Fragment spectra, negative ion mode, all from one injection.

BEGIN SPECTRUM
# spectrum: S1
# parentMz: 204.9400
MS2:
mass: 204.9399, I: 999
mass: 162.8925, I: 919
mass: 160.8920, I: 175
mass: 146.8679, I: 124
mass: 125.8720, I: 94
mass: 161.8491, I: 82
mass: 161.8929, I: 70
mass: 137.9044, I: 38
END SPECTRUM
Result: Likely inorganic or metal-containing ion. Estimated probability 0.80. RT = 30.5 min Collision energy 21.5.

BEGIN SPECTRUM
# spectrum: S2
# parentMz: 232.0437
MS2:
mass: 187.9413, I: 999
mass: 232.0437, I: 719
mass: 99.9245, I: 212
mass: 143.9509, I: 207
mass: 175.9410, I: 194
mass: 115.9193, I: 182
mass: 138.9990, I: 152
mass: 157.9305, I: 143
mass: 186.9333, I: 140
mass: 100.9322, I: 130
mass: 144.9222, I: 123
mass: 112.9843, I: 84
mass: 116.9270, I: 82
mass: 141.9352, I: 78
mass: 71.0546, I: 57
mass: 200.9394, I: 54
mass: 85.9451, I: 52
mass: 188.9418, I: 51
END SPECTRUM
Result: Likely inorganic or metal-containing ion. Estimated probability 0.80. The spectrum may be mixed. RT = 30.5 min Collision energy 21.5.

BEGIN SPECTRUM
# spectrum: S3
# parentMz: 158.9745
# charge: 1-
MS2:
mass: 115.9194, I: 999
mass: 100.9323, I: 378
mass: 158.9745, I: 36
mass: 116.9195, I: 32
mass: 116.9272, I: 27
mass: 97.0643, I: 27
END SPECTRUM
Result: Likely inorganic or metal-containing ion. Estimated probability 0.80. RT = 30.5 min Collision energy 21.5.

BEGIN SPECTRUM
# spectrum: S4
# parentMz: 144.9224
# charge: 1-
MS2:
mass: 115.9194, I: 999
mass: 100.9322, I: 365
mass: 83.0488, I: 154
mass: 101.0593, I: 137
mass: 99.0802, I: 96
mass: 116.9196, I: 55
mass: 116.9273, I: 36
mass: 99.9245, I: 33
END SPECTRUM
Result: Likely inorganic or metal-containing ion. Estimated probability 0.80. RT = 30.5 min Collision energy 21.5.

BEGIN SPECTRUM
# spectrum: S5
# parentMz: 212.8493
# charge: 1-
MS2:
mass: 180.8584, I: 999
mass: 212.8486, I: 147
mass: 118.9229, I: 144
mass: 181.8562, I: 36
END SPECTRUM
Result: Likely inorganic or metal-containing ion. Estimated probability 0.80. RT = 30.5 min Collision energy 21.5.

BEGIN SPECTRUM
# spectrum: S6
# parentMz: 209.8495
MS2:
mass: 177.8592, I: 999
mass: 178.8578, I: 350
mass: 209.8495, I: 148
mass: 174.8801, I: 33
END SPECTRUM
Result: Likely inorganic or metal-containing ion. Estimated probability 0.80. RT = 30.5 min Collision energy 21.5.

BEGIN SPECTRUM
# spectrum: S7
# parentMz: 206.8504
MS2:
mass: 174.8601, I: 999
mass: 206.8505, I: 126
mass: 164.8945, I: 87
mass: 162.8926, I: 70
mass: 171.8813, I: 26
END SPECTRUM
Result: Likely inorganic or metal-containing ion. Estimated probability 0.80. The spectrum may be mixed. RT = 30.5 min Collision energy 21.5.

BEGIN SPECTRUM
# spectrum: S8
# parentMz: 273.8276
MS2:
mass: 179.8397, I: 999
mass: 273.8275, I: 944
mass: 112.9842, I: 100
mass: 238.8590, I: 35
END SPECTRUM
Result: Likely inorganic or metal-containing ion. This scan alone may not settle the call. Estimated probability 0.78. RT = 30.5 min Collision energy 21.5.

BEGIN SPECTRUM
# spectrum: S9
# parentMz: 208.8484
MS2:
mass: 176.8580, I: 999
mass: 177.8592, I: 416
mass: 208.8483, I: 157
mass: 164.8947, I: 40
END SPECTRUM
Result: Likely inorganic or metal-containing ion. Estimated probability 0.80. RT = 30.5 min Collision energy 21.5.

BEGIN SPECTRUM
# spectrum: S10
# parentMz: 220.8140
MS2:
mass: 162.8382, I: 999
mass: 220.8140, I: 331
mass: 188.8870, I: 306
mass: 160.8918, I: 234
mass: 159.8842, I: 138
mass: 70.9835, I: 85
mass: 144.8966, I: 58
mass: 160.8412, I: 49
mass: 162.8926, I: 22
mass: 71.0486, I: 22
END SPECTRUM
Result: Likely inorganic or metal-containing ion. Estimated probability 0.80. RT = 30.5 min Collision energy 21.5.

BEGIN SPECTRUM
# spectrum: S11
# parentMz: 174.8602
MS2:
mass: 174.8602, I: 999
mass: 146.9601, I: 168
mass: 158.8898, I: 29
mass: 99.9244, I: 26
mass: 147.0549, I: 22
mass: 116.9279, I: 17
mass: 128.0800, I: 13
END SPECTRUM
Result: Likely inorganic or metal-containing ion. Estimated probability 0.80. RT = 30.5 min Collision energy 21.5.

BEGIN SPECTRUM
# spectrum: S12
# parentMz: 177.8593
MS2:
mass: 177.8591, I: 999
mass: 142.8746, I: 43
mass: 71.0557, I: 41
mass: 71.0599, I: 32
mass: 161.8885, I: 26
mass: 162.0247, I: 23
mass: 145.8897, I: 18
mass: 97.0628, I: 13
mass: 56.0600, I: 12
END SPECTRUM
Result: Likely inorganic or metal-containing ion. This scan alone may not settle the call. Estimated probability 0.78. RT = 30.5 min Collision energy 21.5.

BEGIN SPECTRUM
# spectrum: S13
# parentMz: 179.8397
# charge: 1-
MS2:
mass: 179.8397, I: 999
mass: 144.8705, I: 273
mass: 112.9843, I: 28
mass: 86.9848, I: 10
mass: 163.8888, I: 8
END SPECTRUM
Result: Likely inorganic or metal-containing ion. Estimated probability 0.80. RT = 30.5 min Collision energy 21.5.

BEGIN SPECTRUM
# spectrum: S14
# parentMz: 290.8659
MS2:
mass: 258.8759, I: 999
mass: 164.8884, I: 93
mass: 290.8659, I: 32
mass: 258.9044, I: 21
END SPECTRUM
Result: Likely inorganic or metal-containing ion. Estimated probability 0.80. RT = 30.5 min Collision energy 21.5.

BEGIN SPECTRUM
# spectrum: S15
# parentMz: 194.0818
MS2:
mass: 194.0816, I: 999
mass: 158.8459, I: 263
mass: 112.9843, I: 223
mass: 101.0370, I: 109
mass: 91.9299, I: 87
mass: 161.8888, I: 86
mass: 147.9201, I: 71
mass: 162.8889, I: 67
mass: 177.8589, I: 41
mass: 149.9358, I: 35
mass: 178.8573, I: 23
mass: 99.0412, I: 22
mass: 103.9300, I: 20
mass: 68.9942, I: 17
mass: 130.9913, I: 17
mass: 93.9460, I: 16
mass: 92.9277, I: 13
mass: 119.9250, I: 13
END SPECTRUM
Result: Likely inorganic or metal-containing ion. This scan alone may not settle the call. Estimated probability 0.78. The spectrum may be mixed. RT = 30.5 min Collision energy 21.5.

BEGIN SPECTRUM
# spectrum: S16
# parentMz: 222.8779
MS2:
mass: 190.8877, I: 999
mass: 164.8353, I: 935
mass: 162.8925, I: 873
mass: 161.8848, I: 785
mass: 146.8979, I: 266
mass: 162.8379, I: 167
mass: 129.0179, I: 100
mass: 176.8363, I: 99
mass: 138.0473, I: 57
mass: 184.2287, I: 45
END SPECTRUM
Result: Likely inorganic or metal-containing ion. Estimated probability 0.80. RT = 30.6 min Collision energy 21.5.

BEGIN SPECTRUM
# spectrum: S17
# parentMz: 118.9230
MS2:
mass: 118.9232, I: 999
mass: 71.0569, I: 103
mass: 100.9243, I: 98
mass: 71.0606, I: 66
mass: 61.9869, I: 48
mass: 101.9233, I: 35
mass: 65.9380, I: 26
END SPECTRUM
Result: Likely inorganic or metal-containing ion. This scan alone may not settle the call. Estimated probability 0.78. The spectrum may be mixed. RT = 30.6 min Collision energy 21.5.

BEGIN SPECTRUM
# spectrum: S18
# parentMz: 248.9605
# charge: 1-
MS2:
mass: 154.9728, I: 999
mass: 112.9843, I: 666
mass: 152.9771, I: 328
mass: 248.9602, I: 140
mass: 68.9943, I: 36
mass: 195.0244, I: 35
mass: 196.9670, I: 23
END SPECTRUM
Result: Likely inorganic or metal-containing ion. Estimated probability 0.80. RT = 30.6 min Collision energy 21.5.

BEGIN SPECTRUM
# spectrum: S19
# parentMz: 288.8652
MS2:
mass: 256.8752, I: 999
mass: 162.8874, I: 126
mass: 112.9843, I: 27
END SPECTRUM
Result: Likely inorganic or metal-containing ion. This scan alone may not settle the call. Estimated probability 0.78. RT = 30.6 min Collision energy 21.5.

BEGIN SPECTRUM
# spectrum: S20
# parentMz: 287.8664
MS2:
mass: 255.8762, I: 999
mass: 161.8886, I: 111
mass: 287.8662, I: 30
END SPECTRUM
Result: Likely inorganic or metal-containing ion. Estimated probability 0.65. RT = 30.6 min Collision energy 21.5.

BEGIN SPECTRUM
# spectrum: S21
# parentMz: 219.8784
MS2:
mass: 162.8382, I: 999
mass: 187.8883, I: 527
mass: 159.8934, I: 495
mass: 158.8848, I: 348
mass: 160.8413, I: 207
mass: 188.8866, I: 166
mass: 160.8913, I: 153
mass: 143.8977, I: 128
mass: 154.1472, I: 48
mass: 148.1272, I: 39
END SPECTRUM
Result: Likely inorganic or metal-containing ion. Estimated probability 0.80. RT = 30.6 min Collision energy 21.5.

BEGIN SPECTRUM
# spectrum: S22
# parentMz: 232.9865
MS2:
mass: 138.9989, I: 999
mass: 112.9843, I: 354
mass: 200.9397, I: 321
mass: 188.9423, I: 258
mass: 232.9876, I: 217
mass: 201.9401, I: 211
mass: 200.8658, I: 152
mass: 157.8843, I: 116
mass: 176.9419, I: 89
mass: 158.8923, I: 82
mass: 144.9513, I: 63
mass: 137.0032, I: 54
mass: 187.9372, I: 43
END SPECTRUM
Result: Likely inorganic or metal-containing ion. Estimated probability 0.80. The spectrum may be mixed. RT = 30.6 min Collision energy 21.5.

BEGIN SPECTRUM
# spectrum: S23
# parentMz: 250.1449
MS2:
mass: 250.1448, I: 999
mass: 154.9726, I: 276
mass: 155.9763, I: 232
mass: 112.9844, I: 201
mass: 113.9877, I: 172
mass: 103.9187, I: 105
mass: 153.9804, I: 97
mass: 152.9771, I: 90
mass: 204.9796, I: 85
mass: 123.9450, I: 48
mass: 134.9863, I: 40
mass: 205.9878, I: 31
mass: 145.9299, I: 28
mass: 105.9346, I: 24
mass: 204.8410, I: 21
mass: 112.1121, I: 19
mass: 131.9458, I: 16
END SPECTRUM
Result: Likely inorganic or metal-containing ion. Estimated probability 0.80. The spectrum may be mixed. RT = 30.6 min Collision energy 21.5.

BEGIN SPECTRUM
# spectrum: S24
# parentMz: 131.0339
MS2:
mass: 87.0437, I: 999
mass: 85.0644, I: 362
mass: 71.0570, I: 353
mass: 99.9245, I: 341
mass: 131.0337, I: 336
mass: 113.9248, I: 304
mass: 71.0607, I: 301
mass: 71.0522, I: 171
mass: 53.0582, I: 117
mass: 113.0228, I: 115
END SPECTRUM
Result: Precursor loses CO2 to 87.0437. The spectrum may be mixed. RT = 30.6 min Collision energy 21.5.

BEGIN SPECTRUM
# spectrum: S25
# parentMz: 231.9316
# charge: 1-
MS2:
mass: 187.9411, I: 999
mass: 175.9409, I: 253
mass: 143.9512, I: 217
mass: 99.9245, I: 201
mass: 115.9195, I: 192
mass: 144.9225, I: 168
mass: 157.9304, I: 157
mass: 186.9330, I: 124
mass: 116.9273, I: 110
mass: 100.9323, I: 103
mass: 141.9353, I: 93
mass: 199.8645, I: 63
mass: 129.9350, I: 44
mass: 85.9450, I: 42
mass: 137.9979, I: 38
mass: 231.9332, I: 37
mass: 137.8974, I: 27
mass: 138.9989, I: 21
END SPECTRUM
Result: Likely inorganic or metal-containing ion. Estimated probability 0.80. RT = 30.6 min Collision energy 21.5.

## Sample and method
Species: Solanum lycopersicum
Acquired on: Thermo Q Exactive Plus Orbitrap
Preparation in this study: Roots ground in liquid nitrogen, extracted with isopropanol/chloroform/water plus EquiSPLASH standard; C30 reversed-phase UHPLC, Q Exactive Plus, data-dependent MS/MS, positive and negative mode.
Sample: treatment: control (no waterlogging); strain: Moneymaker; method: C30 reversed phase, negative mode; material: roots; extract: isopropanol/chloroform/methanol lipid extraction
Data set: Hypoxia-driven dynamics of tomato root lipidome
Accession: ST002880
